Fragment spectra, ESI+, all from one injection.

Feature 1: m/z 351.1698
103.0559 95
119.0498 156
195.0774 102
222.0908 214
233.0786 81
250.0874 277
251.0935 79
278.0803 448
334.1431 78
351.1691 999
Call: Ion C21H23N2O3+, likely [M+H]+ of C21H22N2O3; structure open. tR 5.0 min.
Peak assignments: m/z 351.1691 precursor | m/z 334.1431 C21H20NO3+ | m/z 278.0803 C17H12NO3+ | m/z 250.0874 C16H12NO2+ | m/z 222.0908 C15H12NO+ | m/z 195.0774 C9H11N2O3+ | m/z 119.0498 C8H7O+ | m/z 103.0559 C8H7+

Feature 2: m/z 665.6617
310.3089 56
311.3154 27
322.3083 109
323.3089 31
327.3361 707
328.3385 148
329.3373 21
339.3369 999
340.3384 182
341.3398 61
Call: Formula candidates: C42H85N2O3+ (67% of fragment height). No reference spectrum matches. tR 7.3 min.

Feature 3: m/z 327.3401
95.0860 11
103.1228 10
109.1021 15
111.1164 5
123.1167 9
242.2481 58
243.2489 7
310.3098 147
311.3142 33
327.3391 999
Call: Formula candidates: C20H43N2O+ (81% of fragment height). Top candidate: [M+H]+ of C20H42N2O. Assuming C20H43N2O+: assigned ions: 310.3098 C20H40NO+, 242.2481 C15H32NO+, 123.1167 C9H15+, 109.1021 C8H13+, 103.1228 C5H15N2+, 95.0860 C7H11+. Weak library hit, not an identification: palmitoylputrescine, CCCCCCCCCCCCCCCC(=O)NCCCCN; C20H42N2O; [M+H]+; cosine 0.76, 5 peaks. tR 7.3 min.

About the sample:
Organisms in the study include: Pseudomonas, Stenotrophomonas, Achromobacter
Acquired on: maXis
Material: bacterial culture
Health: cystic fibrosis lung isolate
Study: MicrobialIsolates CFlungs
